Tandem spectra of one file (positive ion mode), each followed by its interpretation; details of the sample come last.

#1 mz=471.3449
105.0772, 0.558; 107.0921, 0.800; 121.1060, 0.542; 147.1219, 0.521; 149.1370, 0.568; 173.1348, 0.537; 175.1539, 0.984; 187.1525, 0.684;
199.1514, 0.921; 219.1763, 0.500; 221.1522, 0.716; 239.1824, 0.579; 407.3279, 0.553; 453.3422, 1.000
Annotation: Best ion formula, uncertain: C30H47O4+. Much of the strong signal is not assigned to this ion. Retention time: 7.8 min.

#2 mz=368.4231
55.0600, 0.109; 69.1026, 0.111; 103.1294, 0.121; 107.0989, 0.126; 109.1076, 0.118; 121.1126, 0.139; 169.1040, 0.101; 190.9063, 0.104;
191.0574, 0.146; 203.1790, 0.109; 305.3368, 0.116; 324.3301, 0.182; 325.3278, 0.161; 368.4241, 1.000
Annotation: Best ion formula, uncertain: C25H54N+. A better scan would help confirm this. Much of the strong signal is not assigned to this ion. Retention time: 9.1 min.

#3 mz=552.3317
86.1045, 0.116; 104.1132, 0.240; 111.0531, 0.118; 150.0979, 0.124; 153.1303, 0.120; 173.0241, 0.158; 184.0763, 1.000 (C12H10NO+); 191.0461, 0.143 (C7H12O4P+);
219.1611, 0.122 (C14H21NO+•); 242.2818, 0.156; 242.9475, 0.126; 367.3198, 0.543 (C23H43O3+); 380.3171, 0.152 (C23H42NO3+); 409.3344, 0.124
Annotation: Best ion formula, uncertain: C26H51NO9P+. A better scan would help confirm this. Retention time: 7.5 min.

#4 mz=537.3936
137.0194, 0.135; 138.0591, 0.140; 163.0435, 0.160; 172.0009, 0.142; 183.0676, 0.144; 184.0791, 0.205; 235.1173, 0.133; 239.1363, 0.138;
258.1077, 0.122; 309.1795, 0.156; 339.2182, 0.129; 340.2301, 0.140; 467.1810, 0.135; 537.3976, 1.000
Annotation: Best ion formula, uncertain: C35H53O4+. A better scan would help confirm this. Much of the strong signal is not assigned to this ion. Retention time: 7.7 min.

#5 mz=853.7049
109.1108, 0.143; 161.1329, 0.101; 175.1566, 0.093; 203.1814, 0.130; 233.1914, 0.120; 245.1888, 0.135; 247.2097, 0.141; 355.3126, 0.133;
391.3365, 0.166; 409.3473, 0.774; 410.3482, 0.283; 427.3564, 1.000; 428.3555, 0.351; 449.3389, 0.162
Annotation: Possibly a dimer of the ion at 427.3564. By mass alone: 161.1329 C12H17+. Retention time: 9.0 min.

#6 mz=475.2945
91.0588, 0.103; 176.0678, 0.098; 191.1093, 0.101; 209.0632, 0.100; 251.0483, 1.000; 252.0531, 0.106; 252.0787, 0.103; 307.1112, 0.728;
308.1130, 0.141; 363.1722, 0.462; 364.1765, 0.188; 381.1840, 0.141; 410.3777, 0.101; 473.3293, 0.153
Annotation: Best ion formula, uncertain: C28H44O4P+. A better scan would help confirm this. Retention time: 8.7 min.

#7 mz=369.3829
144.0931, 0.085; 146.1067, 0.087; 147.1513, 0.098; 183.1827, 0.120; 193.0018, 0.092; 216.0559, 0.081; 267.2731, 0.078; 294.0871, 0.079;
311.2906, 0.078; 324.3244, 1.000 (C21H42NO+); 325.3296, 0.201; 325.3625, 0.100; 326.2990, 0.091; 326.3254, 0.087
Annotation: Ion C23H49N2O+, likely [M+H]+ of C23H48N2O; structure open. Retention time: 7.9 min.
Candidates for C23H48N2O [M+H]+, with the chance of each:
  Stearamidopropyl dimethylamine, CCCCCCCCCCCCCCCCCC(=O)NCCCN(C)C, p=0.33
  N-[3-(dimethylamino)propyl]-16-methylheptadecanamide, CC(C)CCCCCCCCCCCCCCC(=O)NCCCN(C)C, p=0.10
  N-[1-(dimethylamino)propan-2-yl]octadecanamide, CCCCCCCCCCCCCCCCCC(=O)NC(C)CN(C)C, p=0.03
  not listed, p=0.54

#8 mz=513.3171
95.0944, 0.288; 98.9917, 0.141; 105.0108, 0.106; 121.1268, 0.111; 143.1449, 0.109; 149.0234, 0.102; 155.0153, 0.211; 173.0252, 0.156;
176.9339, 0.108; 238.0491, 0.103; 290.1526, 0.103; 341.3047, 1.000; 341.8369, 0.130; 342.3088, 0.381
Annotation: Likely the lipid LPG 18:0 (C24H49O9P, [M+H]+). Retention time: 7.8 min.

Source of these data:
Sample origin: Mus musculus
Mass spectrometer: maXis
Sample: method: extraction methanol-water (1:1); C18 positive ESI; extract: methanol-water (1:1); genotype: specific pathogen free; sex: female; health: healthy
Project: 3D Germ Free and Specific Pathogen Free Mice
Tags: mouse
